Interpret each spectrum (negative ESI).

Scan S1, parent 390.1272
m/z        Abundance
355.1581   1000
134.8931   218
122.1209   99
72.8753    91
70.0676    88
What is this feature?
Tentative formulas, best first: C24H21ClNO2- (42% of fragment height). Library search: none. RT = 5.9 min Energy setting: 21.5.

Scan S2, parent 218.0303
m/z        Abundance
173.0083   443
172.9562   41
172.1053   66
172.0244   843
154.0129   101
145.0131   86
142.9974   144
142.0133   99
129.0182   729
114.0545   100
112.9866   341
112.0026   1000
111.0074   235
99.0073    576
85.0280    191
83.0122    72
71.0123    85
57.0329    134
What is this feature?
Losses from the precursor: CH3NO to 173.0083, CH2O2 to 172.0244, C2H5NO2 to 142.9974. No confident formula. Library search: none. RT = 1.0 min Energy setting: 21.5.

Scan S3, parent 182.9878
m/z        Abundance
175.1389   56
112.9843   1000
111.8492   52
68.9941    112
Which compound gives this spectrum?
Reads as inorganic or metal-containing ion. Confidence 0.65. RT = 34.2 min Energy setting: 21.5.

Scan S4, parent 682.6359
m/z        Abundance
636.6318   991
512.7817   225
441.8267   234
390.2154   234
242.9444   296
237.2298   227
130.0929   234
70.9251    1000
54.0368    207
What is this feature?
Ion formula probably C42H84NO5-. Some main peaks are unassigned, so the spectrum may be mixed. RT = 23.4 min Energy setting: 21.5.

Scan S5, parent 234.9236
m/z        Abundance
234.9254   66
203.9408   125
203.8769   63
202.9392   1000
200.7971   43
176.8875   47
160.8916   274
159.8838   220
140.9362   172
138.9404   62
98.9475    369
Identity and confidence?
Reads as inorganic or metal-containing ion. Confidence 0.80. The spectrum may be mixed. RT = 32.1 min Energy setting: 21.5.

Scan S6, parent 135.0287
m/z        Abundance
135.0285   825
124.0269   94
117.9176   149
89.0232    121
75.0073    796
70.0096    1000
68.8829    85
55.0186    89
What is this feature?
Losses from the precursor: C2H4O2 to 75.0073. No confident formula. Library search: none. The spectrum may be mixed. RT = 1.1 min Energy setting: 21.5.

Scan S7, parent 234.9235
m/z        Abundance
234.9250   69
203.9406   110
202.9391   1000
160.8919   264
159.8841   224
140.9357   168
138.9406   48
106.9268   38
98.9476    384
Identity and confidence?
Reads as inorganic or metal-containing ion. Confidence 0.80. The spectrum may be mixed. RT = 33.7 min Energy setting: 21.5.

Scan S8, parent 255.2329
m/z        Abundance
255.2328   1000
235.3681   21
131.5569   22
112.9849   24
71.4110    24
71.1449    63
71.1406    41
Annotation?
Ion formula probably C16H31O2-. A better scan would help confirm this. RT = 5.9 min Energy setting: 21.5.

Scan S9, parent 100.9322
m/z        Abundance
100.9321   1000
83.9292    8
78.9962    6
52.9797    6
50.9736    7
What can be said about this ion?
Reads as inorganic or metal-containing ion. Confidence 0.65. RT = 7.4 min Energy setting: 21.5.

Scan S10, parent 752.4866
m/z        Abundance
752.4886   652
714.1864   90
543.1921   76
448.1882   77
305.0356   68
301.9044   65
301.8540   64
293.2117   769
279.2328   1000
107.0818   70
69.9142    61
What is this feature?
A weak lead: PE 36:5;O, C41H72NO9P, [M-H]-. Confidence 0.59. RT = 8.2 min Energy setting: 21.5.
Assigned peaks: 279.2328 C18H31O2-; 293.2117 C18H29O3-; 752.4886 C41H71NO9P- (precursor)

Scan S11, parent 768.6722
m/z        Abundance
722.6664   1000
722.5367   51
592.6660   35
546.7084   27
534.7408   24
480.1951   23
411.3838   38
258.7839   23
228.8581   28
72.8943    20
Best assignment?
Composition C46H90NO7-; not identified further. A better scan would help confirm this. Confidence 0.95. RT = 23.6 min Energy setting: 21.5.
Assigned peaks: 722.6664 C45H88NO5-

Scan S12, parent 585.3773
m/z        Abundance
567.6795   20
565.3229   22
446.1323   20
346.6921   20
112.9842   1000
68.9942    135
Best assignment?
Ion formula probably C33H52F3O5-. This ion alone may not settle the call. RT = 16.5 min Energy setting: 21.5.

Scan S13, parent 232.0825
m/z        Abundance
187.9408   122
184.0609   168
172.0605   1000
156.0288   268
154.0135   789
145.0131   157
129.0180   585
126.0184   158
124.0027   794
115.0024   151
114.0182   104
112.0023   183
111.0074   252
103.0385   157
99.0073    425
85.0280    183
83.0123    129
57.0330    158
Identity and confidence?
Ion formula probably C9H14NO6-. This ion alone may not settle the call. RT = 1.0 min Energy setting: 21.5.

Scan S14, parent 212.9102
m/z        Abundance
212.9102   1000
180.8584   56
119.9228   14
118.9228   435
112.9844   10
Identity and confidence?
Reads as inorganic or metal-containing ion. Confidence 0.80. RT = 19.5 min Energy setting: 21.5.

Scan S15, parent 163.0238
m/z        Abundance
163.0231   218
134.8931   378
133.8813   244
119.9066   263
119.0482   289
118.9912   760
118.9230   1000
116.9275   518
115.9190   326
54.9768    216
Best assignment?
Reads as inorganic or metal-containing ion. Confidence 0.80. RT = 8.7 min Energy setting: 21.5.

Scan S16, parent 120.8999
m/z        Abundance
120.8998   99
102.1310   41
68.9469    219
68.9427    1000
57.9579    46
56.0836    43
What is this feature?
Reads as inorganic or metal-containing ion. Confidence 0.65. The spectrum may be mixed. RT = 1.1 min Energy setting: 21.5.

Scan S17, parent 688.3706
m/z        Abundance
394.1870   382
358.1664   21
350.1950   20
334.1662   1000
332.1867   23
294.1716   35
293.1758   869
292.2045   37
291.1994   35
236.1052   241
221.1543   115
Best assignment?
Tentative formulas, best first: C37H54NO11- (83% of fragment height). Top candidate: [M-H]- of C37H55NO11. Assuming C37H54NO11-: assigned ions: 394.1870 C20H28NO7-, 334.1662 C18H24NO5-, 293.1758 C17H25O4-, 221.1543 C14H21O2-. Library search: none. RT = 1.2 min Energy setting: 21.5.

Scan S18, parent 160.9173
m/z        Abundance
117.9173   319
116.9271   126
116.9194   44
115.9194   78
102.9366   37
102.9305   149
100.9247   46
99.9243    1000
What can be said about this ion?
Reads as inorganic or metal-containing ion. Confidence 0.80. The spectrum may be mixed. RT = 32.1 min Energy setting: 21.5.

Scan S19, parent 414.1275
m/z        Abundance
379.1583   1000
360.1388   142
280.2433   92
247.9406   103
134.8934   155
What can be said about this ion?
Tentative formulas, best first: C26H21ClNO2- (57% of fragment height). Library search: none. RT = 4.9 min Energy setting: 21.5.

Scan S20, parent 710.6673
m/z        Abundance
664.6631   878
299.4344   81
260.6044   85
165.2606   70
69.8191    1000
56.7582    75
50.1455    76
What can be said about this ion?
Composition C44H88NO5-; not identified further. A better scan would help confirm this. Some main peaks are unassigned, so the spectrum may be mixed. RT = 24.8 min Energy setting: 21.5.

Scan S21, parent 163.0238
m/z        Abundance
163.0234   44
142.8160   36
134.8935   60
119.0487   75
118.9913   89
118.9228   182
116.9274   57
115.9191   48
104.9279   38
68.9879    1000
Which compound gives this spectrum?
Reads as inorganic or metal-containing ion. A better scan would help confirm this. Confidence 0.78. RT = 6.9 min Energy setting: 21.5.

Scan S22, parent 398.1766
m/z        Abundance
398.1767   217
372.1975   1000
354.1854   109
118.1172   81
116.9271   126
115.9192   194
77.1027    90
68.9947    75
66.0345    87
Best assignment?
Losses from the precursor: CO2 to 354.1854. No confident formula. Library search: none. RT = 6.8 min Energy setting: 21.5.

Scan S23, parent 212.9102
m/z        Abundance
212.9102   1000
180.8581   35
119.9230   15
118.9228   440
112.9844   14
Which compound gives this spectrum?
Reads as inorganic or metal-containing ion. Confidence 0.80. RT = 21.3 min Energy setting: 21.5.

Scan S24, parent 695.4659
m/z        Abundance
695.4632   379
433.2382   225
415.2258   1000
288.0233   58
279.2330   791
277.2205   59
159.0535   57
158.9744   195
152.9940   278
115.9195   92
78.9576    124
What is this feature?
Composition C39H68O8P-; not identified further. Class: Glycerophospholipids. A better scan would help confirm this. Confidence 0.96. RT = 13.3 min Energy setting: 21.5.
Assigned peaks: 279.2330 C18H31O2-; 415.2258 C21H36O6P-; 695.4632 C39H68O8P- (precursor)

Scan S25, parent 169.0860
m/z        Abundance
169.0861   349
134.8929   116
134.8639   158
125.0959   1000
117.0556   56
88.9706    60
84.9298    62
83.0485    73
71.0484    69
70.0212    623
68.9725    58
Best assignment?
Losses from the precursor: CO2 to 125.0959. No confident formula. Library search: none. RT = 30.6 min Energy setting: 21.5.

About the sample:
Organism or sample type: Solanum lycopersicum
MS platform: Thermo Q Exactive Plus Orbitrap
Study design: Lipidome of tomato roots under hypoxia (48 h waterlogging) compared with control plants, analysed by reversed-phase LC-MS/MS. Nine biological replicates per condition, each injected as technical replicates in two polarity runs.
Treatment: hypoxia (48 h waterlogging)
Material: roots
Method: C30 reversed phase, negative mode
Strain: Moneymaker
Extract: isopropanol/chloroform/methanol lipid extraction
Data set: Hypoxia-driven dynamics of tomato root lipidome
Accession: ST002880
